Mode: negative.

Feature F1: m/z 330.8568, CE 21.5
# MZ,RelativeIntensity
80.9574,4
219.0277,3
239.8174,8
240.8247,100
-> Reads as inorganic or metal-containing ion. A better scan would help confirm this. Estimated probability 0.78. It comes off at 1712 s.

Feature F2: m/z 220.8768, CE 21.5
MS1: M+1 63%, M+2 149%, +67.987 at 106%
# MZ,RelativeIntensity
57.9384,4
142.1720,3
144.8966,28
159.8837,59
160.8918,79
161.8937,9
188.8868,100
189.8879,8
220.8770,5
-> Reads as inorganic or metal-containing ion. Estimated probability 0.80. It comes off at 1711 s.

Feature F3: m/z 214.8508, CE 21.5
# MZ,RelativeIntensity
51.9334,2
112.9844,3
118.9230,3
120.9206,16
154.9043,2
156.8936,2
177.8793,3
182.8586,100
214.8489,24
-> Reads as inorganic or metal-containing ion. A better scan would help confirm this. Estimated probability 0.78. The spectrum may be mixed. It comes off at 1712 s.

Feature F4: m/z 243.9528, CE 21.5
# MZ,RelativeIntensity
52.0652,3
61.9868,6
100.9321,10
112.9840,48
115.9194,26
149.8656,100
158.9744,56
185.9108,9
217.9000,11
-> Reads as inorganic or metal-containing ion. Estimated probability 0.80. The spectrum may be mixed. It comes off at 1712 s.

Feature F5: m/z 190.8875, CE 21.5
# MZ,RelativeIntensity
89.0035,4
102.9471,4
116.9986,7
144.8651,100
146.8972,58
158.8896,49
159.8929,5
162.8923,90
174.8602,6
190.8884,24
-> Reads as inorganic or metal-containing ion. Estimated probability 0.80. The spectrum may be mixed. It comes off at 1712 s.

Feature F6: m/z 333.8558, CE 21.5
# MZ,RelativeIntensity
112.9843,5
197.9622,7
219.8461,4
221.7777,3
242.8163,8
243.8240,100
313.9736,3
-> Reads as inorganic or metal-containing ion. A better scan would help confirm this. Estimated probability 0.78. It comes off at 1712 s.

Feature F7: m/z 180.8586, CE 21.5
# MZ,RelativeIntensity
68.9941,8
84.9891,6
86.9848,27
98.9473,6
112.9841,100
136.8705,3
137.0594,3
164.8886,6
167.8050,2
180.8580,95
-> Reads as inorganic or metal-containing ion. Estimated probability 0.80. The spectrum may be mixed. It comes off at 1712 s.

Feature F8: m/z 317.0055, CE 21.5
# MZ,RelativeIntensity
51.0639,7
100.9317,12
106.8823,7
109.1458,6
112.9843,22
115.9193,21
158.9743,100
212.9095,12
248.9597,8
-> Reads as inorganic or metal-containing ion. Estimated probability 0.80. It comes off at 1711 s.

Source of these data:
Sample origin: Solanum lycopersicum
Instrument: Thermo Q Exactive Plus Orbitrap
Preparation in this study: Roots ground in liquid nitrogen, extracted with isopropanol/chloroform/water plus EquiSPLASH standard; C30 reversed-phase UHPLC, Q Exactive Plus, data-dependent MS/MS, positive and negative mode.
Sample: material: roots; treatment: control (no waterlogging); method: C30 reversed phase, negative mode; extract: isopropanol/chloroform/methanol lipid extraction; strain: Moneymaker
Data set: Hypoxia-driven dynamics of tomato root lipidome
